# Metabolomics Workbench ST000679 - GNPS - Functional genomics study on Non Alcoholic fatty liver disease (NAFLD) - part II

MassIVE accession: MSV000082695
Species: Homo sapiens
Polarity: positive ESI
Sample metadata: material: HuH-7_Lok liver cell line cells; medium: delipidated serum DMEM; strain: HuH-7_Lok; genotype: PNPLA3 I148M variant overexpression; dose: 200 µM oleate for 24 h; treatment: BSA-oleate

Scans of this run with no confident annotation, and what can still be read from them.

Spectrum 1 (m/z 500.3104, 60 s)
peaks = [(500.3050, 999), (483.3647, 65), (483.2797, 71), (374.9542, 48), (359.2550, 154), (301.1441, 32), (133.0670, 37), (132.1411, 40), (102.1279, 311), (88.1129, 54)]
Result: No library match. No confident formula. By mass alone: 102.1279 C6H16N+, 88.1129 C5H14N+.

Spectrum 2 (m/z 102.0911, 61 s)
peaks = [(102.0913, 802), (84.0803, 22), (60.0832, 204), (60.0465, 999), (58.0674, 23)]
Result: Best ion formula, uncertain: C5H12NO+.

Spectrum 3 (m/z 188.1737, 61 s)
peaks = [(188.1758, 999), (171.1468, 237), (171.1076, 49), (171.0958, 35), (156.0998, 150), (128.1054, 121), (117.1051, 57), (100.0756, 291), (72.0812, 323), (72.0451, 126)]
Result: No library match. No confident formula. Neutral losses: NH3 to 171.1468.

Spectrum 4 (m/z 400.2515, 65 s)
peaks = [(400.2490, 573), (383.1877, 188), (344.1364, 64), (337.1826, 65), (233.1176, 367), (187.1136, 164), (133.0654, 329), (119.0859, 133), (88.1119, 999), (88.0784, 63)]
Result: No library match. No confident formula. By mass alone: 119.0859 C9H11+, 88.1119 C5H14N+.

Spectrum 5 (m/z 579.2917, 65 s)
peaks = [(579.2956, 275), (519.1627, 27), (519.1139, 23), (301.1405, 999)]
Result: Best ion formula, uncertain: C32H44NaO8+. This scan alone may not settle the call. Estimated probability 0.81.
Peaks: 301.1405 C16H22NaO4+; 579.2956 C32H44NaO8+ precursor

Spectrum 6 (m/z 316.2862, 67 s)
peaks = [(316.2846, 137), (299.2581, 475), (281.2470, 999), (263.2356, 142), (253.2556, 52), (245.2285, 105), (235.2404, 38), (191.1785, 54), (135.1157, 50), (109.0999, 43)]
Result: Best ion formula, uncertain: C18H38NO3+. Estimated probability 0.80.
Peaks: 135.1157 C10H15+ (loss of C8H23NO3); 263.2356 C18H31O+ (loss of 2 H2O + NH3); 281.2470 C18H33O2+ (loss of H2O + NH3); 299.2581 C18H35O3+ (loss of NH3); 316.2846 C18H38NO3+ precursor

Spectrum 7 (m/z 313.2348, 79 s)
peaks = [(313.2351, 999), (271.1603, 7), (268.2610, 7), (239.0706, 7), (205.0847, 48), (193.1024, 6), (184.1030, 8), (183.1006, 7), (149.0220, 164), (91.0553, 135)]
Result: Best ion formula, uncertain: C16H34NaO4+. This ion alone may not settle the call.

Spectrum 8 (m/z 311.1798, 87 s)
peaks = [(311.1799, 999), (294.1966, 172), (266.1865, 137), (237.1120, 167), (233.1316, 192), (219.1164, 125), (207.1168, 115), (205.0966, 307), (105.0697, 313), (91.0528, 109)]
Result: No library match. No confident formula. Neutral losses: C6H6 to 233.1316. By mass alone: 105.0697 C8H9+.
